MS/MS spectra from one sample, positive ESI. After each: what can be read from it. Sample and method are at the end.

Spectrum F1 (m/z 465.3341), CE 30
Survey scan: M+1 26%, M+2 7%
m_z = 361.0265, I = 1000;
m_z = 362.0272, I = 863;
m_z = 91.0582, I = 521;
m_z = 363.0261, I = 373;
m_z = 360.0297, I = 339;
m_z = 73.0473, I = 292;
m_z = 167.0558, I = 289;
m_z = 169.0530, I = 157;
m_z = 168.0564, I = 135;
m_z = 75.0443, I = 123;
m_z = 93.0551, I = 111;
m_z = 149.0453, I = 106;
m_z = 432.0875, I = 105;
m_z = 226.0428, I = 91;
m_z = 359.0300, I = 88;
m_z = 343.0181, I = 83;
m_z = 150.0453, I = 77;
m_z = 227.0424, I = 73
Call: Ion formula C26H50KO4+; adduct and structure open. Another ion of the same compound would help confirm this. Much of the strong signal is not assigned to this ion. Retention time: 29.2 min.

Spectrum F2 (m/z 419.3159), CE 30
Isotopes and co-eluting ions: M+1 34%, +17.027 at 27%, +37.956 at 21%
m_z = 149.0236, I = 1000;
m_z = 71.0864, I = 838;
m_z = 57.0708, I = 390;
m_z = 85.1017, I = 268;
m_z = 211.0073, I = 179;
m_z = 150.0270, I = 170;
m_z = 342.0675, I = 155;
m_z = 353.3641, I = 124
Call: C26H43O4+; most likely C26H42O4 as [M+H]+. No structure assigned. Likely class: Benzene and substituted derivatives. Confidence 0.97. Retention time: 29.2 min.
Fragment ions: m/z 57.0708 C4H9+; m/z 71.0864 C5H11+; m/z 85.1017 C6H13+; m/z 149.0236 C8H5O3+
Candidates for C26H42O4 [M+H]+, with the chance of each: Diisononyl phthalate, CC(C)CCCCCCOC(=O)c1ccccc1C(=O)OCCCCCCC(C)C 0.30; Bis(3,5,5-trimethylhexyl) phthalate, CC(CCOC(=O)c1ccccc1C(=O)OCCC(C)CC(C)(C)C)CC(C)(C)C 0.05; bis(2,4-dimethylheptyl) benzene-1,2-dicarboxylate, CCCC(C)CC(C)COC(=O)c1ccccc1C(=O)OCC(C)CC(C)CCC 0.03; not listed 0.62

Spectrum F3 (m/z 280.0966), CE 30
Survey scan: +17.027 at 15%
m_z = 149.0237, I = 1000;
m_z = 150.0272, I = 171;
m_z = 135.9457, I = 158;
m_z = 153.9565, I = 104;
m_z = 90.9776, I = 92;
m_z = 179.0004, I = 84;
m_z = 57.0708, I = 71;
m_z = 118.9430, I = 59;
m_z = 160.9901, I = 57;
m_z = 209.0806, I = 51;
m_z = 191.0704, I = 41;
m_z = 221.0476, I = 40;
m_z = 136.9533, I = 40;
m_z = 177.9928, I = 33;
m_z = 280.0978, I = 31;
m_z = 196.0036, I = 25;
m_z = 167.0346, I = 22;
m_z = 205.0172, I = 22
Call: Tentative formulas, best first: C17H14NO3+, score 0.34. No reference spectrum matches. Retention time: 29.1 min.

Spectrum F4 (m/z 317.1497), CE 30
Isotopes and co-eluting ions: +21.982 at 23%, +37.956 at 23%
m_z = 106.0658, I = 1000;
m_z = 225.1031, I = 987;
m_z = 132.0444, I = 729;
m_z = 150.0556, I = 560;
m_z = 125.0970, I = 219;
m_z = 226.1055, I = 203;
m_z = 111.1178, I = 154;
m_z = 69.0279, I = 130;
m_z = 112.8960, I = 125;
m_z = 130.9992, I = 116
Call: Best ion formula, uncertain: C17H21N2O4+. A better scan would help confirm this. Confidence 0.79. Retention time: 29.0 min.
Fragment ions: m/z 106.0658 C7H8N+; m/z 111.1178 C8H15+; m/z 125.0970 C8H13O+; m/z 132.0444 C8H6NO+; m/z 150.0556 C8H8NO2+; m/z 225.1031 C14H13N2O+ (loss of C3H8O3)
Candidates for C17H20N2O4 [M+H]+, with the chance of each: Nc1ccc(Cc2ccc(NC(=O)OCC(O)CO)cc2)cc1 (in silico) 0.13; not listed 0.87

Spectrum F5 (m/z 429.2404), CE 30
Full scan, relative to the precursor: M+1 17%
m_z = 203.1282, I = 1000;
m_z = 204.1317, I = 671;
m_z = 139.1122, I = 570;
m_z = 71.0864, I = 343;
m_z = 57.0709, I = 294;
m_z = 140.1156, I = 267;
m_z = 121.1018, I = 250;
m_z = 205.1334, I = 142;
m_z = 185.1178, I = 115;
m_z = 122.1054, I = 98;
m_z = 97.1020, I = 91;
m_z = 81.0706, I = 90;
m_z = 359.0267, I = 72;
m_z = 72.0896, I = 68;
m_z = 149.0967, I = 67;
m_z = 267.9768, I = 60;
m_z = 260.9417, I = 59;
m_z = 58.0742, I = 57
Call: No formula scored well. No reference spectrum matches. Retention time: 29.1 min.

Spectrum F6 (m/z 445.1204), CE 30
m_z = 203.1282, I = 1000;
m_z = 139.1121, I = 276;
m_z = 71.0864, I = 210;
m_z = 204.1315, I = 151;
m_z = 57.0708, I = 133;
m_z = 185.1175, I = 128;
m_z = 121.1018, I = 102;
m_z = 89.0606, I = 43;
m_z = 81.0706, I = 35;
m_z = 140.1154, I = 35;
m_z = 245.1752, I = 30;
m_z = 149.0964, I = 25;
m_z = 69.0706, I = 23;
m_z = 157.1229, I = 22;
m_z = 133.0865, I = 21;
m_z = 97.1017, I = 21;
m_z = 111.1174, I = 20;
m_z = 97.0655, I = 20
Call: No formula scored well. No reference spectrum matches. The spectrum may be mixed. Retention time: 29.1 min.

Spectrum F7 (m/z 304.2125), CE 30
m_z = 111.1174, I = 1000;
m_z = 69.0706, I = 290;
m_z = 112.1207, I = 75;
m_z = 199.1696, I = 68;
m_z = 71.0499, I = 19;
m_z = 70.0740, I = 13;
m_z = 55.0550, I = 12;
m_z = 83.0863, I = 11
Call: Tentative formulas, best first: C15H30NO5+, score 0.45. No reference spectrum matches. The spectrum may be mixed. Retention time: 29.3 min.

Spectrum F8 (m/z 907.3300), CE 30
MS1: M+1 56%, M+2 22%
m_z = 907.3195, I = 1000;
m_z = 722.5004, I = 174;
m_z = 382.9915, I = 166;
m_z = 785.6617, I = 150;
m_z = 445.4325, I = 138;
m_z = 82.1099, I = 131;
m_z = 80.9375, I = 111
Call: Best ion formula, uncertain: C53H58KO7P2+. Another ion of the same compound would help confirm this. Retention time: 29.6 min.

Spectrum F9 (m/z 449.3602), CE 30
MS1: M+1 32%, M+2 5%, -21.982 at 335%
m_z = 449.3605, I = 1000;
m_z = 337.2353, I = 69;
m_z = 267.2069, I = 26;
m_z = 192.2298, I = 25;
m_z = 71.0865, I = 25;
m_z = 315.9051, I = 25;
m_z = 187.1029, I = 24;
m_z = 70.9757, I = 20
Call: Ion formula C26H50NaO4+; adduct and structure open. Another ion of the same compound would help confirm this. Retention time: 28.9 min.

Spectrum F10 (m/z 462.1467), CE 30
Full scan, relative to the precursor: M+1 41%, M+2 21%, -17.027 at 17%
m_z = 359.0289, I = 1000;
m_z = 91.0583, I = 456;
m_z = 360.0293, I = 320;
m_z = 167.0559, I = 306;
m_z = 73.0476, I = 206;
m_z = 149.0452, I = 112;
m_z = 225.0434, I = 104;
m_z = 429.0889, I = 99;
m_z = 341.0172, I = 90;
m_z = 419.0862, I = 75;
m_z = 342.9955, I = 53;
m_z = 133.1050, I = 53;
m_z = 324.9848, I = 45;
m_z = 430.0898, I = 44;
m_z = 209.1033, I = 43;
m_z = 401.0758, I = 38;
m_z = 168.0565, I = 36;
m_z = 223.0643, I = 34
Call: Likely siloxane background ion. Confidence 0.95. Retention time: 29.1 min.

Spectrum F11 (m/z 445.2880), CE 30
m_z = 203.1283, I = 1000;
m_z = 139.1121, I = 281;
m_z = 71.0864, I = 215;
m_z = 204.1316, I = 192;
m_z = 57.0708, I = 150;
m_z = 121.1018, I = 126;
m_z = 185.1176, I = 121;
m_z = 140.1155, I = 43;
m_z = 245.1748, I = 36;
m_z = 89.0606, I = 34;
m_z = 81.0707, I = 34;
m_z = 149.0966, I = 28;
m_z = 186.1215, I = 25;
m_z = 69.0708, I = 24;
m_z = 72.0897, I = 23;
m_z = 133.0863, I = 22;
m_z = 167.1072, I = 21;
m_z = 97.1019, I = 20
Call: No formula scored well. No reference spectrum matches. The spectrum may be mixed. Retention time: 29.0 min.

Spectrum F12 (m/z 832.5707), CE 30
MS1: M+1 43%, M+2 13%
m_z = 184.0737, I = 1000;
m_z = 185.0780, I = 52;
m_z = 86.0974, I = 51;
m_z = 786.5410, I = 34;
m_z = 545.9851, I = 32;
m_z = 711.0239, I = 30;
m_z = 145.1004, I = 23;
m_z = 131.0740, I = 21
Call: Best ion formula, uncertain: C44H83NO11P+. Likely class: Glycerophospholipids. Confidence 0.72. Retention time: 29.5 min.
Fragment ions: m/z 86.0974 C5H12N+; m/z 184.0737 C5H15NO4P+
Candidates for C44H82NO11P [M+H]+, with the chance of each: p-isopgf2-pc, CCCCCCCCCCCCCCCC(=O)OCC(COP(=O)([O-])OCC[N+](C)(C)C)OC(=O)CCCC=CCC1C(O)CC(O)C1C=CC(O)CCCCC 0.10; CCCCCCCCCCCCCCCC(=O)OC(COC(=O)CCCCCCC1C(O)CC(=O)C1C=CC(O)CCCCC)COP(=O)([O-])OCC[N+](C)(C)C 0.03; not listed 0.87

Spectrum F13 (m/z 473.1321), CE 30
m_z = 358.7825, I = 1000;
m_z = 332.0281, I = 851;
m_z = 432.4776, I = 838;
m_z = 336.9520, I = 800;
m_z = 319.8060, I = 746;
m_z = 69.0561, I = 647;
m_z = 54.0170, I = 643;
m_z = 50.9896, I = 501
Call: Ion formula C21H26KN2O8+; adduct and structure open. Another ion of the same compound would help confirm this. Much of the strong signal is not assigned to this ion. The spectrum may be mixed. Retention time: 29.1 min.

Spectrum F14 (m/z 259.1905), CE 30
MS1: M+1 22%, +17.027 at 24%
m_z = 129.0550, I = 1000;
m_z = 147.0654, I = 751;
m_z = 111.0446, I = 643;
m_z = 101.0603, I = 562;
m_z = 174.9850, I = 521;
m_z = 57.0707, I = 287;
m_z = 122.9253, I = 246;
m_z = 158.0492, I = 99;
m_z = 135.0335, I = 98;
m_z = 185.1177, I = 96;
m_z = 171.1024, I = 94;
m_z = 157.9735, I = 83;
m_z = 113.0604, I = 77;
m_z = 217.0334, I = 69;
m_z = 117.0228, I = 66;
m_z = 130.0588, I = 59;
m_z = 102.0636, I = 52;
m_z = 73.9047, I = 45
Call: [M+H]+ of C14H26O4; best candidate, uncertain: dibutyladipate, CCCCOC(=O)CCCCC(=O)OCCCC. Confidence 0.55. Retention time: 29.5 min.
Fragment ions: m/z 57.0707 C4H9+; m/z 101.0603 C5H9O2+; m/z 111.0446 C6H7O2+; m/z 113.0604 C6H9O2+; m/z 129.0550 C6H9O3+; m/z 147.0654 C6H11O4+; m/z 171.1024 C9H15O3+ (loss of C5H12O); m/z 185.1177 C10H17O3+ (loss of C4H10O)
Candidates for C14H26O4 [M+H]+, with the chance of each: dibutyladipate, CCCCOC(=O)CCCCC(=O)OCCCC 0.55; Diisobutyl adipate, CC(C)COC(=O)CCCCC(=O)OCC(C)C 0.19; not listed 0.26

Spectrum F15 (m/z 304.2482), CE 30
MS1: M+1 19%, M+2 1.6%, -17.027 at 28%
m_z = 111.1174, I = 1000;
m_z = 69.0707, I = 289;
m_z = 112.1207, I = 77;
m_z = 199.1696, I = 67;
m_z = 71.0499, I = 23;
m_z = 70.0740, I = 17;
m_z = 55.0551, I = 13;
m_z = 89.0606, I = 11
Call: Likely 2,2,4-Trimethyl-1,3-pentadienol diisobutyrate, CC(C)C(=O)OCC(C)(C)C(OC(=O)C(C)C)C(C)C (C16H30O4, [M+NH4]+). Confidence 0.87. Retention time: 29.5 min.
Fragment ions: m/z 69.0707 C5H9+; m/z 111.1174 C8H15+; m/z 199.1696 C12H23O2+
Candidates for C16H30O4 [M+NH4]+, with the chance of each: 2,2,4-Trimethyl-1,3-pentadienol diisobutyrate, CC(C)C(=O)OCC(C)(C)C(OC(=O)C(C)C)C(C)C 0.87; (3-butanoyloxy-2,2,4-trimethylpentyl) butanoate, CCCC(=O)OCC(C)(C)C(OC(=O)CCC)C(C)C 0.04; not listed 0.09

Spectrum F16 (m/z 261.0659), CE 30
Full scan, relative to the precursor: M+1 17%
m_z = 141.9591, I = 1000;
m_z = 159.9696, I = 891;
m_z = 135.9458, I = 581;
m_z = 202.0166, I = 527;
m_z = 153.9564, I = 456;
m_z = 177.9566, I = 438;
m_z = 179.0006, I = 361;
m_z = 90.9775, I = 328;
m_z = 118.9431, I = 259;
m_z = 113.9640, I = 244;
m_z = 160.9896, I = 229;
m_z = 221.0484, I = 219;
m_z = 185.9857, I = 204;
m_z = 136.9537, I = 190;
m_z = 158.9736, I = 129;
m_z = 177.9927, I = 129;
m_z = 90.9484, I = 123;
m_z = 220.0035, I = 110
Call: Probably not a sample metabolite as such: iron adduct ion, FeC9H19NO4+. Confidence 0.83. Retention time: 29.0 min.

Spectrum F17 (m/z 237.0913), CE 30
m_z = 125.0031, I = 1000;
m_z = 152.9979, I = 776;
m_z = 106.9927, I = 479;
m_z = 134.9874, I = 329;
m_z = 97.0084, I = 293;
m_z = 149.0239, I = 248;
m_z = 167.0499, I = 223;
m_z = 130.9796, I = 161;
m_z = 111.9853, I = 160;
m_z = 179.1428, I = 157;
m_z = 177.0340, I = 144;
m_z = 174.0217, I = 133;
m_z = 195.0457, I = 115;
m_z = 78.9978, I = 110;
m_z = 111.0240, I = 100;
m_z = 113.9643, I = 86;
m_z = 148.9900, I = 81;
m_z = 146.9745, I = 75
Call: No formula scored well. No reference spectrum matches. The spectrum may be mixed. Retention time: 29.1 min.

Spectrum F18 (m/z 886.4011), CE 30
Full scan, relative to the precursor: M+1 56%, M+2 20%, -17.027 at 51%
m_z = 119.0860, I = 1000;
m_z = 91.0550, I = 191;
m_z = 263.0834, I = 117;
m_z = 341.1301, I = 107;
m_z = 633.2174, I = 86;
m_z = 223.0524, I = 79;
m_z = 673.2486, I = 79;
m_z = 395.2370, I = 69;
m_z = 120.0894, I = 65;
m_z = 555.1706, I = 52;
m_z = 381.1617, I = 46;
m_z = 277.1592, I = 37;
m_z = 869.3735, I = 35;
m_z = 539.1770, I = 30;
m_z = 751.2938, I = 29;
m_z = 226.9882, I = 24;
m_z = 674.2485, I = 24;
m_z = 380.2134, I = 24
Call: C53H62NO7P2+; most likely C53H58O7P2 as [M+NH4]+. No structure assigned. Confidence 0.78. Retention time: 29.5 min.
Fragment ions: m/z 91.0550 C7H7+; m/z 119.0860 C9H11+; m/z 223.0524 C11H12O3P+; m/z 263.0834 C14H16O3P+; m/z 341.1301 C20H22O3P+; m/z 381.1617 C23H26O3P+; m/z 395.2370 C29H31O+; m/z 555.1706 C29H33O7P2+; m/z 633.2174 C35H39O7P2+; m/z 673.2486 C38H43O7P2+
Candidates for C53H58O7P2 [M+NH4]+, with the chance of each: CC(C)(c1ccccc1)c1ccc(OP2OCC3(CO2)COP(=O)(Oc2ccc(C(C)(C)c4ccccc4)cc2C(C)(C)c2ccccc2)OC3)c(C(C)(C)c2ccccc2)c1 (in silico) 0.06; CC(C)(c1ccccc1)c1ccc(OP2(=O)OCC3(CO2)COP(=O)(c2ccc(C(C)(C)c4ccccc4)cc2C(C)(C)c2ccccc2)OC3)c(C(C)(C)c2ccccc2)c1 (in silico) 0.03; CC(C)(c1ccccc1)c1ccc(OP2(=O)OCC3(COP(C)(=O)Oc4c3cc(C(C)(C)c3ccccc3)cc4C(C)(C)c3ccccc3)CO2)c(C(C)(C)c2ccccc2)c1 (in silico) 0.03; not listed 0.88

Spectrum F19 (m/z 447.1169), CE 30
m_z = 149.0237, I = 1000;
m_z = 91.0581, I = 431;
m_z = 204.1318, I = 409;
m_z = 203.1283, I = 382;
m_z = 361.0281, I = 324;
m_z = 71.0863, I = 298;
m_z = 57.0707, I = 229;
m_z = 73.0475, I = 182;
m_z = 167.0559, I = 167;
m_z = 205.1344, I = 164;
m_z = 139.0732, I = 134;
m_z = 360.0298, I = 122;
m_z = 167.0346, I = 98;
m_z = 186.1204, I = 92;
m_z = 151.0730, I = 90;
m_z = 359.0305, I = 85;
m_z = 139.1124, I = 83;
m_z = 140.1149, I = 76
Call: No formula scored well. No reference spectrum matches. The spectrum may be mixed. Retention time: 29.1 min.

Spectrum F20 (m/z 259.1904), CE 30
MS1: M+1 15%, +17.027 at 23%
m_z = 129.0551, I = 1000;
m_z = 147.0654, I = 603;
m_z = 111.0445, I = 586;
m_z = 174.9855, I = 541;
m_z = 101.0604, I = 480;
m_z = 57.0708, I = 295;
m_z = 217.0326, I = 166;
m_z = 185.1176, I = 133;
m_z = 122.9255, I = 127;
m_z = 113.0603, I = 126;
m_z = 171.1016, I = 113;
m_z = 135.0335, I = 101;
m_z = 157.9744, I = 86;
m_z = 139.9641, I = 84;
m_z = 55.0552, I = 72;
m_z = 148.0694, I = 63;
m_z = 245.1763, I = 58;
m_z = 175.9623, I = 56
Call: [M+H]+ of C14H26O4; best candidate, uncertain: dibutyladipate, CCCCOC(=O)CCCCC(=O)OCCCC. Confidence 0.55. Retention time: 28.9 min.
Fragment ions: m/z 55.0552 C4H7+; m/z 57.0708 C4H9+; m/z 101.0604 C5H9O2+; m/z 111.0445 C6H7O2+; m/z 113.0603 C6H9O2+; m/z 129.0551 C6H9O3+; m/z 147.0654 C6H11O4+; m/z 171.1016 C9H15O3+ (loss of C5H12O); m/z 185.1176 C10H17O3+ (loss of C4H10O); m/z 245.1763 C13H25O4+ (loss of CH2)
Candidates for C14H26O4 [M+H]+, with the chance of each: dibutyladipate, CCCCOC(=O)CCCCC(=O)OCCCC 0.55; Diisobutyl adipate, CC(C)COC(=O)CCCCC(=O)OCC(C)C 0.19; not listed 0.26

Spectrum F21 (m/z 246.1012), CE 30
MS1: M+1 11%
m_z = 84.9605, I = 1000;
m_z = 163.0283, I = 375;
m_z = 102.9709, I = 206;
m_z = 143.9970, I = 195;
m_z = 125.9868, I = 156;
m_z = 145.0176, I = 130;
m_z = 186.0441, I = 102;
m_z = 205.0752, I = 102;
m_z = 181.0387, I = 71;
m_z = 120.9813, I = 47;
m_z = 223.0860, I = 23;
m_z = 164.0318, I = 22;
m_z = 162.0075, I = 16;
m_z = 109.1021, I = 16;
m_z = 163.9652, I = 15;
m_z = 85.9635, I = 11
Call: Probably not a sample metabolite as such: calcium adduct ion, CaC9H20NO4+. Confidence 0.85. Retention time: 29.4 min.

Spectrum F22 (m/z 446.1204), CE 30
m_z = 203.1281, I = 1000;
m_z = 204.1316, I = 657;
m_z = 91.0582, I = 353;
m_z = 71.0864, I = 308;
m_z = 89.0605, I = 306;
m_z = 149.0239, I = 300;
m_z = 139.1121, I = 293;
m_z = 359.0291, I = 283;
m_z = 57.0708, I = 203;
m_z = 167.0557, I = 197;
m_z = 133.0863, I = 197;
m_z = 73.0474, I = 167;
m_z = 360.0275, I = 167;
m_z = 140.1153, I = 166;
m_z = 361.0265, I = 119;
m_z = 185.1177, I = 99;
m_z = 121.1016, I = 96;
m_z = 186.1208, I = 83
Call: No formula scored well. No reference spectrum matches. The spectrum may be mixed. Retention time: 29.2 min.

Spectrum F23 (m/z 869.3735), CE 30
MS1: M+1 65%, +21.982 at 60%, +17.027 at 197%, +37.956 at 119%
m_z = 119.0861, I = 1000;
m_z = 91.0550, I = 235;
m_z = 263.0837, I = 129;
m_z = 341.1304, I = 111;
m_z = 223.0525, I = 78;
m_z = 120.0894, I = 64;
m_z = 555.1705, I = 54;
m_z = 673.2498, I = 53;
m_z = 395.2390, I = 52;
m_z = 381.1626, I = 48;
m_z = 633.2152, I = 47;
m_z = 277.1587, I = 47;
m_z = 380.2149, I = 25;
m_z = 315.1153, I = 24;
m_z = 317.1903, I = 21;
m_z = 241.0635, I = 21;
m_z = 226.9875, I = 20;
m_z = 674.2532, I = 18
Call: C53H59O7P2+; most likely C53H58O7P2 as [M+H]+. No structure assigned. Confidence 0.78. Retention time: 29.6 min.
Fragment ions: m/z 91.0550 C7H7+; m/z 119.0861 C9H11+; m/z 223.0525 C11H12O3P+; m/z 263.0837 C14H16O3P+; m/z 277.1587 C20H21O+; m/z 341.1304 C20H22O3P+; m/z 381.1626 C23H26O3P+; m/z 395.2390 C29H31O+; m/z 555.1705 C29H33O7P2+; m/z 673.2498 C38H43O7P2+
Candidates for C53H58O7P2 [M+H]+, with the chance of each: CC(C)(c1ccccc1)c1ccc(OP2OCC3(CO2)COP(=O)(Oc2ccc(C(C)(C)c4ccccc4)cc2C(C)(C)c2ccccc2)OC3)c(C(C)(C)c2ccccc2)c1 (in silico) 0.15; not listed 0.85

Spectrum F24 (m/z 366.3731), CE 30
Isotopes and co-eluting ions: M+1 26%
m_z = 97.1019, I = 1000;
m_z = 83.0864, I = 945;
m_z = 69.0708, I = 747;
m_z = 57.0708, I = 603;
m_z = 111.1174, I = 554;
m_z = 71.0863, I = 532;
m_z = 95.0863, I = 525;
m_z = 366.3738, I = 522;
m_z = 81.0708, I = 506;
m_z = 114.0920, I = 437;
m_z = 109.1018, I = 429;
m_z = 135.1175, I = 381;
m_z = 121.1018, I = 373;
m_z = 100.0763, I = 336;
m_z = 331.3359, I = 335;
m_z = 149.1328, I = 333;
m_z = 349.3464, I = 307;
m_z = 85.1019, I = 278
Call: C24H48NO+; most likely C24H47NO as [M+H]+. No structure assigned. Confidence 0.95. Retention time: 29.3 min.
Fragment ions: m/z 57.0708 C4H9+; m/z 69.0708 C5H9+; m/z 71.0863 C5H11+; m/z 81.0708 C6H9+; m/z 83.0864 C6H11+; m/z 85.1019 C6H13+; m/z 95.0863 C7H11+; m/z 97.1019 C7H13+; m/z 100.0763 C5H10NO+; m/z 109.1018 C8H13+; m/z 111.1174 C8H15+; m/z 114.0920 C6H12NO+; m/z 121.1018 C9H13+; m/z 135.1175 C10H15+; m/z 149.1328 C11H17+; m/z 331.3359 C24H43+ (loss of H2O + NH3); m/z 366.3738 precursor

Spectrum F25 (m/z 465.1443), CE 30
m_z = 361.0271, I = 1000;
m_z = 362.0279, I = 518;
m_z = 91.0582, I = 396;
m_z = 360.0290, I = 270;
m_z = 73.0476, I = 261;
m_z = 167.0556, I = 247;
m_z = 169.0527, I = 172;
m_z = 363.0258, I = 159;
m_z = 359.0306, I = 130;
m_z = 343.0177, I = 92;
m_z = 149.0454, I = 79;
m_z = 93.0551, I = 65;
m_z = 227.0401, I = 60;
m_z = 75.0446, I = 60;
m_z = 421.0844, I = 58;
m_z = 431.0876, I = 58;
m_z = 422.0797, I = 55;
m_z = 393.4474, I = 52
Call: No formula scored well. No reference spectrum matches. The spectrum may be mixed. Retention time: 29.1 min.

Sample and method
Organism listed for the study: Reticulitermes speratus
Mass spectrometer: Q Exactive
Run details: tissue: Worker midgut content; isolate: WMC_MT552; organism: Reticulitermes speratus
